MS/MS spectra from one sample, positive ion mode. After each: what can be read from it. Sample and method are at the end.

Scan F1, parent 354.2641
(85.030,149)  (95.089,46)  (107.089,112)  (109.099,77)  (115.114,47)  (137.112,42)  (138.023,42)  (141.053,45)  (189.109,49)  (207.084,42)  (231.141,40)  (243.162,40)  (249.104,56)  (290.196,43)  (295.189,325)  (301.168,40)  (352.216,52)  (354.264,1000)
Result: Tentative composition C20H36NO4+. Retention 284 s.

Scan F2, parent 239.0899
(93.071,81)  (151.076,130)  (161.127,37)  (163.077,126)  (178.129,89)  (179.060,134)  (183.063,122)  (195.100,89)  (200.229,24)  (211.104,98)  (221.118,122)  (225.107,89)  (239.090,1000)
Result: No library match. No confident formula. Losses from the precursor: CO2 to 195.100. Low-mass fragments fit 93.071 C7H9+. Retention 284 s.

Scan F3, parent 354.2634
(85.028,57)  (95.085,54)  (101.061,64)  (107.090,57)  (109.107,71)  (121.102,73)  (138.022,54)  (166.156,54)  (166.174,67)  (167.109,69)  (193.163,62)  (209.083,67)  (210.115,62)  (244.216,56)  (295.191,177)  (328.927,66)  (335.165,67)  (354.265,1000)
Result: Tentative composition C20H36NO4+. Retention 286 s.

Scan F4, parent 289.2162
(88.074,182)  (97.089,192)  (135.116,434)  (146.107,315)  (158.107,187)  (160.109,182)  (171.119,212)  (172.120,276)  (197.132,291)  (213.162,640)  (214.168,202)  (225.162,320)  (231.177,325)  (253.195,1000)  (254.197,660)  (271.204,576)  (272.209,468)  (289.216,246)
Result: Composition C19H29O2+; not identified further. Retention 288 s.

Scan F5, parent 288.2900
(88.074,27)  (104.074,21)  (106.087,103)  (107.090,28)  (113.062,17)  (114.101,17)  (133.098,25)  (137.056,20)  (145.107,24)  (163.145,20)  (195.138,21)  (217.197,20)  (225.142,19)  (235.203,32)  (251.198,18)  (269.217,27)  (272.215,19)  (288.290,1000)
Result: Tentative composition C17H38NO2+. Retention 291 s.

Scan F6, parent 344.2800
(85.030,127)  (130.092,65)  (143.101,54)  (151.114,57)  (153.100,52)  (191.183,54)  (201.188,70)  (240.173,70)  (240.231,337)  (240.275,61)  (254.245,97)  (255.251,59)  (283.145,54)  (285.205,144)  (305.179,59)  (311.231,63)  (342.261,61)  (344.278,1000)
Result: Tentative composition C19H38NO4+. Retention 291 s.

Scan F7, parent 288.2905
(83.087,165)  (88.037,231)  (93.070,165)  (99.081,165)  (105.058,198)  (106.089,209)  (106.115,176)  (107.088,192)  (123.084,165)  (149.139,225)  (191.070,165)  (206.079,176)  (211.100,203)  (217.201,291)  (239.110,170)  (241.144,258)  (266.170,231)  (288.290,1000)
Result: Tentative composition C17H38NO2+. This scan alone may not settle the call. Some main peaks are unassigned, so the spectrum may be mixed. Retention 293 s.

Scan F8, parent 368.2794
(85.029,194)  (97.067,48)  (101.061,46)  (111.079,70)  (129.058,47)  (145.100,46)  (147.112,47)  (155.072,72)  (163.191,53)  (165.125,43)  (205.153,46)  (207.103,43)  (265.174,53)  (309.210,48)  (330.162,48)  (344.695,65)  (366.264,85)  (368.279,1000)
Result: Tentative composition C21H38NO4+. Retention 294 s.

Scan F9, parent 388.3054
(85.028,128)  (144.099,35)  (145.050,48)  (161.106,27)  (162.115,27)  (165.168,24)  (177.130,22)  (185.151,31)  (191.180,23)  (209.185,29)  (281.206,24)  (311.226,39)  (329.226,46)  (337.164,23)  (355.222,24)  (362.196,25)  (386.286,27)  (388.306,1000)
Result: Tentative composition C21H42NO5+. Retention 295 s.

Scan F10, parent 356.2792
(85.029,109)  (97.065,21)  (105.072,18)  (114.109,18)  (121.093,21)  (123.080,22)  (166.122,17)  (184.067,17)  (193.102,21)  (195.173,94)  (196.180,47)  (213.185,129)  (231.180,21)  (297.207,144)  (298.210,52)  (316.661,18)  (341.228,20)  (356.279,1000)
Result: Ion C20H38NO4+, likely [M+H]+ of C20H37NO4; structure open. Class: Fatty Acyls. (p = 0.73). Retention 298 s.
Fragment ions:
85.029 C4H5O2+
97.065 C6H9O+
105.072 C8H9+
123.080 C8H11O+
166.122 C10H16NO+
195.173 C13H23O+
213.185 C13H25O2+
297.207 C17H29O4+
356.279 C20H38NO4+ (precursor)

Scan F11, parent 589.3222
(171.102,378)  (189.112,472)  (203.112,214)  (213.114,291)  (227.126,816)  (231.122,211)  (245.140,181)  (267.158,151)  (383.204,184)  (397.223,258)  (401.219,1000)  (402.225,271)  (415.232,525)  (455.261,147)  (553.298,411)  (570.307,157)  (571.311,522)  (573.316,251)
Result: Tentative composition C29H49O12+. Retention 304 s.
Fragment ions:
171.102 C9H15O3+
189.112 C9H17O4+
213.114 C11H17O4+
227.126 C12H19O4+
231.122 C11H19O5+
245.140 C12H21O5+
267.158 C15H23O4+
383.204 C20H31O7+
397.223 C21H33O7+
401.219 C20H33O8+
415.232 C21H35O8+
455.261 C24H39O8+
553.298 C29H45O10+
571.311 C29H47O11+

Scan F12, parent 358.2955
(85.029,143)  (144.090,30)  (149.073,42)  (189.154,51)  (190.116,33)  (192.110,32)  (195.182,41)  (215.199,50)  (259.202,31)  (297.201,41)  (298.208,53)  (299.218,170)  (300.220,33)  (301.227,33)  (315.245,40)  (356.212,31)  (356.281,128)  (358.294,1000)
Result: Tentative composition C20H40NO4+. This scan alone may not settle the call. Retention 305 s.

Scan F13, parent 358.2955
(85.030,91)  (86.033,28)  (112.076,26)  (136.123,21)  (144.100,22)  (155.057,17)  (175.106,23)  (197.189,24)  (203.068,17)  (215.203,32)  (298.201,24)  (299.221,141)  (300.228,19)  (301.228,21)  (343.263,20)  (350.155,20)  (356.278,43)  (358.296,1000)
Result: Tentative composition C20H40NO4+. This scan alone may not settle the call. (p = 0.73). Retention 307 s.
Fragment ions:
85.030 C4H5O2+
112.076 C6H10NO+
197.189 C13H25O+
215.203 C13H27O2+
299.221 C17H31O4+
358.296 C20H40NO4+ (precursor)

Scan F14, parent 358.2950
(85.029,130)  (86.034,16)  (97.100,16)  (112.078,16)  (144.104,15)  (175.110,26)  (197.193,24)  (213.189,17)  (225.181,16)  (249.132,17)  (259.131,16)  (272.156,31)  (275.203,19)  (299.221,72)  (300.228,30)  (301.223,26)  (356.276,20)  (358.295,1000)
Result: Tentative composition C20H40NO4+. Retention 310 s.

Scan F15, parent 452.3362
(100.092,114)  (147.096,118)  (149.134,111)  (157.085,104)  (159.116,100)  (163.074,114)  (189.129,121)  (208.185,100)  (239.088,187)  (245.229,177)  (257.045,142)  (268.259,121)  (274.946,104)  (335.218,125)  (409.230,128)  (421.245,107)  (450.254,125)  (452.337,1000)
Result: Tentative composition C26H46NO5+. This scan alone may not settle the call. Retention 311 s.

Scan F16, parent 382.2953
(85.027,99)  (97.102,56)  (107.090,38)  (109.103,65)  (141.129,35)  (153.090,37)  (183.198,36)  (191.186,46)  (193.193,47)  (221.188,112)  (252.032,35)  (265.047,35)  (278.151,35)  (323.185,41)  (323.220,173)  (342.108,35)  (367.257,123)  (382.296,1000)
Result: Tentative composition C22H40NO4+. Retention 311 s.

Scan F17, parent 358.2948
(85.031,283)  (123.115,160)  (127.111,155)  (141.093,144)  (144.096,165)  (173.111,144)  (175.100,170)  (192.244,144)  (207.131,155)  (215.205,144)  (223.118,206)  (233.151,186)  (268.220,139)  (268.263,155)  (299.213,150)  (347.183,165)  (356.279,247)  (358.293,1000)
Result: Tentative composition C20H40NO4+. This scan alone may not settle the call. Retention 313 s.

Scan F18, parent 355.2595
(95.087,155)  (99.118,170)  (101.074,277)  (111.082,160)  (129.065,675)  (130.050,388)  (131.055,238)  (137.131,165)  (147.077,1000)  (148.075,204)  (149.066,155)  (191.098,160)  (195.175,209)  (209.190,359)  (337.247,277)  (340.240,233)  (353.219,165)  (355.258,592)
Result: Tentative composition C19H35N2O4+. (p = 0.86). Retention 316 s.
Fragment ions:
95.087 C7H11+
99.118 C7H15+
129.065 C5H9N2O2+
130.050 C5H8NO3+
137.131 C10H17+
147.077 C5H11N2O3+
148.075 C9H10NO+
195.175 C13H23O+
209.190 C14H25O+
337.247 C19H33N2O3+
355.258 C19H35N2O4+ (precursor)

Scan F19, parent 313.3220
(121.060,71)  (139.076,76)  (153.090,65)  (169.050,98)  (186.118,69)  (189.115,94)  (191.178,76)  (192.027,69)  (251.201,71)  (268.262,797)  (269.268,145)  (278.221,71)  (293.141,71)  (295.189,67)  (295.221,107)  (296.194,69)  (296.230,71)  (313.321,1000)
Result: Tentative composition C19H41N2O+. This scan alone may not settle the call. (p = 0.84). Retention 319 s.
Fragment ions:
268.262 C17H34NO+
313.321 C19H41N2O+ (precursor)

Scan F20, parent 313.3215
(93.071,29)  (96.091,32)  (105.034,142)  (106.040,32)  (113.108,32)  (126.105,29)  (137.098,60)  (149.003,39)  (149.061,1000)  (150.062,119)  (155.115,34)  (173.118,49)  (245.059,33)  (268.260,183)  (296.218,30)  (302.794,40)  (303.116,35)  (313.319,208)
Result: Tentative composition C19H41N2O+. Some main peaks are unassigned, so the spectrum may be mixed. Retention 322 s.

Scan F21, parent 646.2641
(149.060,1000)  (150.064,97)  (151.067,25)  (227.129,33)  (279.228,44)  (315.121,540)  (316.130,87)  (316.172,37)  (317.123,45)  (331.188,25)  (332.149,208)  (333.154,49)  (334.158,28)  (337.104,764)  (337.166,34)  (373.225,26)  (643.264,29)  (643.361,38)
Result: [2M+NH4]+ of C18H18O5, probably Diethylene glycol dibenzoate, O=C(OCCOCCOC(=O)c1ccccc1)c1ccccc1. Another ion of the same compound would help confirm this. (p = 0.80). Retention 324 s.
Fragment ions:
149.060 C9H9O2+ (piece *CCOC(=O)c1ccccc1)
315.121 C18H19O5+
317.123 C14H21O8+
332.149 C18H22NO5+

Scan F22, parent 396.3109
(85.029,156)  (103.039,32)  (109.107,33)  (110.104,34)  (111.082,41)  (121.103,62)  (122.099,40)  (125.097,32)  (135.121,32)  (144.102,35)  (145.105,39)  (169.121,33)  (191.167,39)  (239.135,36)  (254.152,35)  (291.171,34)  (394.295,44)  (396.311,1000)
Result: Tentative composition C23H42NO4+. Retention 326 s.

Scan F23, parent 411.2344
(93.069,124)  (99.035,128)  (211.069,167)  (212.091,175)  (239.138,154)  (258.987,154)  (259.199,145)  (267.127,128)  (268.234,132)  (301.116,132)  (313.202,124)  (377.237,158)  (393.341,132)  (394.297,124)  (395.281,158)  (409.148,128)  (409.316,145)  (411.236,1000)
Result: Composition C20H36NaO7+; not identified further. Another ion of the same compound would help confirm this. Retention 328 s.

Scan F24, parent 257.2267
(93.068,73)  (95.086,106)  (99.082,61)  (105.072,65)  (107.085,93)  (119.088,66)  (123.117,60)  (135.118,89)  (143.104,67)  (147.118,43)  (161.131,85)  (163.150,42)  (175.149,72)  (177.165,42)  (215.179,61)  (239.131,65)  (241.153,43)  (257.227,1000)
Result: Tentative composition C19H29+. Retention 328 s.

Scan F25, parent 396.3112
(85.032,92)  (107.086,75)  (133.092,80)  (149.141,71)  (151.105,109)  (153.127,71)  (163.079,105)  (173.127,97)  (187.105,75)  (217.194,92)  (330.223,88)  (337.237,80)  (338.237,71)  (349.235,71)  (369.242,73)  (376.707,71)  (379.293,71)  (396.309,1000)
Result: Tentative composition C23H42NO4+. This scan alone may not settle the call. Retention 328 s.

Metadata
Organism or sample type: Homo sapiens
Mass spectrometer: maXis
Material: skin swab, armpit
Clinical group: healthy
Method: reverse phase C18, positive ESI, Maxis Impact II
Time: Week 10
Dataset: Lululemon clothes study
